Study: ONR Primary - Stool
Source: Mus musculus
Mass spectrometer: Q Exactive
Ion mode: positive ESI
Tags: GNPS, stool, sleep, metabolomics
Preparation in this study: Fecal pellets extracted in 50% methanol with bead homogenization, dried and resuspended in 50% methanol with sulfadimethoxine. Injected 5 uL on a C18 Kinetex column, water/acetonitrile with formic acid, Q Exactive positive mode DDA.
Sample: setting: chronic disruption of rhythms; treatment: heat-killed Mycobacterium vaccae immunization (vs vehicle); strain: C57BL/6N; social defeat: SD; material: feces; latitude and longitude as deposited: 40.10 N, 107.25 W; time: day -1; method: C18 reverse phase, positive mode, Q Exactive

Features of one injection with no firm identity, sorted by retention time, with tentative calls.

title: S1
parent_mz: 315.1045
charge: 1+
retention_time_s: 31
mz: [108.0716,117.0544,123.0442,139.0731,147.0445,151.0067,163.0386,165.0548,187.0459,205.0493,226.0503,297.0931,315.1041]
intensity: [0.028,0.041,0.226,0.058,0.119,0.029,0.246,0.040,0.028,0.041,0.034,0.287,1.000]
label: [null,"C5H9O3+","C7H7O2+","C6H12NaO2+","C9H7O2+",null,"C9H7O3+","C9H9O3+",null,"C11H9O4+",null,null,"C12H20NaO8+ precursor"]
Interpretation: Ion formula probably C12H20NaO8+. Confidence 0.74.

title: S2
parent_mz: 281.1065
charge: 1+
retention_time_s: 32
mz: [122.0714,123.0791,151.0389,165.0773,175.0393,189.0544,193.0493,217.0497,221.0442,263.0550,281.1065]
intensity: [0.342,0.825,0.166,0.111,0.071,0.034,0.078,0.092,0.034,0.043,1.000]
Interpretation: By mass alone: 122.0714 C6H8N3+. Formula candidates: C12H17N4O2S+ (47% of fragment height). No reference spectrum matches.

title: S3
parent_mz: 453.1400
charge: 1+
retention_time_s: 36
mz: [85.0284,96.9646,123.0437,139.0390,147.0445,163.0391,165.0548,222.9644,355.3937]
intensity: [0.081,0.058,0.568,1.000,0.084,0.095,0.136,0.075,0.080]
label: ["C4H5O2+",null,"C7H7O2+","C7H7O3+","C9H7O2+","C9H7O3+","C9H9O3+",null,null]
Interpretation: Tentatively Catechin 7-O-glucopyranoside, OCC1OC(Oc2cc(O)c3c(c2)OC(c2ccc(O)c(O)c2)C(O)C3)C(O)C(O)C1O or a related isomer (C21H24O11, [M+H]+). Confidence 0.52.
Ranked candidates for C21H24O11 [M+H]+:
- Catechin 7-O-glucopyranoside, OCC1OC(Oc2cc(O)c3c(c2)OC(c2ccc(O)c(O)c2)C(O)C3)C(O)C(O)C1O: 30%
- Catechin-5-O-glucoside, OCC1OC(Oc2cc(O)cc3c2CC(O)C(c2ccc(O)c(O)c2)O3)C(O)C(O)C1O: 17%
- Catechin 4'-O-glucopyranoside, OCC1OC(Oc2ccc(C3Oc4cc(O)cc(O)c4CC3O)cc2O)C(O)C(O)C1O: 7%
- Catechin 3'-glucoside, OCC1OC(Oc2cc(C3Oc4cc(O)cc(O)c4CC3O)ccc2O)C(O)C(O)C1O: 5%
- none of these: 41%

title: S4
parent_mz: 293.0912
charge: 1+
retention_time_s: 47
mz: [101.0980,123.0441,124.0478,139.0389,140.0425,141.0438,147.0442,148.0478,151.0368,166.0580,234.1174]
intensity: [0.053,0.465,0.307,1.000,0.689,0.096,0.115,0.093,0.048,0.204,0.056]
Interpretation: By mass alone: 139.0389 C7H7O3+, 123.0441 C7H7O2+. Formula candidates: C9H17N4O5S+ (87% of fragment height). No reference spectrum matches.

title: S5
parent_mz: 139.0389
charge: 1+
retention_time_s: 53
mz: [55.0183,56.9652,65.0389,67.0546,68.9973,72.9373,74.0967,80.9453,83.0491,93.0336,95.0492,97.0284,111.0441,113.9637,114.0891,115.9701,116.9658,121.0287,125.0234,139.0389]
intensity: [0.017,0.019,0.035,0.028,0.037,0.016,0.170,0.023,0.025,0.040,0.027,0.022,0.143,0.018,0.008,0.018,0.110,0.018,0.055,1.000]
label: ["C3H3O+ (C4H4O2 lost)",null,"C5H5+ (C2H2O3 lost)","C5H7+ (C2O3 lost)","C3HO2+ (C4H6O lost)",null,null,null,"C5H7O+ (C2O2 lost)","C6H5O+ (CH2O2 lost)","C6H7O+ (CO2 lost)","C5H5O2+ (C2H2O lost)","C6H7O2+ (CO lost)",null,null,null,null,"C7H5O2+ (H2O lost)","C6H5O3+ (CH2 lost)","C7H7O3+ precursor"]
Interpretation: Ion formula C7H7O3+; adduct and structure open. Confidence 0.98.
Ranked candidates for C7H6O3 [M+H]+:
- 3,6-dihydroxycyclohepta-2,4,6-trien-1-one, O=c1cc(O)ccc(O)c1: 9%
- O=c1ccc(O)ccc1O (in silico): 5%
- none of these: 86%

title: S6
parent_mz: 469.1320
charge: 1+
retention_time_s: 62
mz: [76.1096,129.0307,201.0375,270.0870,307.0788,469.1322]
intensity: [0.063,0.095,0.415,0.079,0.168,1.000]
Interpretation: Neutral losses: C6H10O5 to 307.0788. Formula candidates: C19H26NaO12+ (87% of fragment height). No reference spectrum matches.

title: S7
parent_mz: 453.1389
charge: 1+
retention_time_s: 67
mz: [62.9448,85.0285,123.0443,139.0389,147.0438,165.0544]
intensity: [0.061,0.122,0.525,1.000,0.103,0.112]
label: [null,"C4H5O2+","C7H7O2+","C7H7O3+","C9H7O2+","C9H9O3+"]
Interpretation: Tentatively Catechin 7-O-glucopyranoside, OCC1OC(Oc2cc(O)c3c(c2)OC(c2ccc(O)c(O)c2)C(O)C3)C(O)C(O)C1O or a related isomer (C21H24O11, [M+H]+). Class: Flavonoids. Confidence 0.52.
Ranked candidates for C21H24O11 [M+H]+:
- Catechin 7-O-glucopyranoside, OCC1OC(Oc2cc(O)c3c(c2)OC(c2ccc(O)c(O)c2)C(O)C3)C(O)C(O)C1O: 30%
- Catechin-5-O-glucoside, OCC1OC(Oc2cc(O)cc3c2CC(O)C(c2ccc(O)c(O)c2)O3)C(O)C(O)C1O: 17%
- Catechin 4'-O-glucopyranoside, OCC1OC(Oc2ccc(C3Oc4cc(O)cc(O)c4CC3O)cc2O)C(O)C(O)C1O: 7%
- Catechin 3'-glucoside, OCC1OC(Oc2cc(C3Oc4cc(O)cc(O)c4CC3O)ccc2O)C(O)C(O)C1O: 5%
- none of these: 41%

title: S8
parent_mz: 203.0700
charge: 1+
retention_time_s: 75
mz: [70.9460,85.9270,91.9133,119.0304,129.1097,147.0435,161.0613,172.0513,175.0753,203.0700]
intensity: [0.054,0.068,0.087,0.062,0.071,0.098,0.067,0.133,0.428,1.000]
label: [null,null,null,null,null,"C9H7O2+ (C3H4O lost)",null,"C11H8O2+•","C11H11O2+ (CO lost)","C12H11O3+ precursor"]
Interpretation: Likely formula C12H10O3 ([M+H]+, ion C12H11O3+). Confidence 0.70.
Ranked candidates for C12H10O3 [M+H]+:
- Spizofurone, CC(=O)c1ccc2c(c1)C(=O)C1(CC1)O2: 49%
- none of these: 51%
